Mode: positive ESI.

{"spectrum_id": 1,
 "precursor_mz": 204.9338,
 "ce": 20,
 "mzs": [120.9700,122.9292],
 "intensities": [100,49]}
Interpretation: Likely inorganic or metal-containing ion. Retention time: 18.3 min.

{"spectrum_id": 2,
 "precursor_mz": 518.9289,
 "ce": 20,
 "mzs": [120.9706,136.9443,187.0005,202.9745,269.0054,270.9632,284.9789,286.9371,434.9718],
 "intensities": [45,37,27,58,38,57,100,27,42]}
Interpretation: Likely inorganic or metal-containing ion. Retention time: 18.3 min.

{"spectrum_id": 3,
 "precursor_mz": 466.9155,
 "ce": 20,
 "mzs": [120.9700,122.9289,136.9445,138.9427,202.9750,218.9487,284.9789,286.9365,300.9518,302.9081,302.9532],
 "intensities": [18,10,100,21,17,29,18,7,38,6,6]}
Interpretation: Likely inorganic or metal-containing ion. Retention time: 18.3 min.

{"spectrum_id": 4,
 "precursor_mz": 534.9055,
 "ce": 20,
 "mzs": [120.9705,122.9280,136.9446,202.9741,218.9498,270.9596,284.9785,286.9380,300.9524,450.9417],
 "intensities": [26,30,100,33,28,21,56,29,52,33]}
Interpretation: Likely inorganic or metal-containing ion. Retention time: 18.4 min.

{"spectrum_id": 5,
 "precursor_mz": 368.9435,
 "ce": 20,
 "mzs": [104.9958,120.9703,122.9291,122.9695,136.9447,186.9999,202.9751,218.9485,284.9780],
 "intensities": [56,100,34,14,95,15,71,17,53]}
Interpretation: Likely inorganic or metal-containing ion. Retention time: 18.4 min.

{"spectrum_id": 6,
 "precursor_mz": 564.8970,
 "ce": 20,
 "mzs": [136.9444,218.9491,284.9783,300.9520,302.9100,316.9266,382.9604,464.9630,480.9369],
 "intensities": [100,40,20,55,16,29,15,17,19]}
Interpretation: Likely inorganic or metal-containing ion. Retention time: 18.4 min.

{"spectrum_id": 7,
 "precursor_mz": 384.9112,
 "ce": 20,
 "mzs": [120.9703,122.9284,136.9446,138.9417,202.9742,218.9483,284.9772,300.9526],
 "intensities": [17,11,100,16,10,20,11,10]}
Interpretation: Likely inorganic or metal-containing ion. Retention time: 18.4 min.

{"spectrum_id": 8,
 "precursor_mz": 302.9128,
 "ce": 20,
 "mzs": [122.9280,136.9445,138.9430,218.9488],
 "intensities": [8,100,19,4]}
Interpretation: Likely inorganic or metal-containing ion. Retention time: 18.4 min.

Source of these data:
Organism: Homo sapiens
Instrument: Bruker Impact II QqTOF
Material: serum
Clinical group: decompensated NAFLD-related cirrhosis
Method: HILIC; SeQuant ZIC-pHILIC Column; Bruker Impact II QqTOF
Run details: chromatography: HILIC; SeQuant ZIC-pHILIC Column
Study: Cirrhosis-related metabolomics study
Accession: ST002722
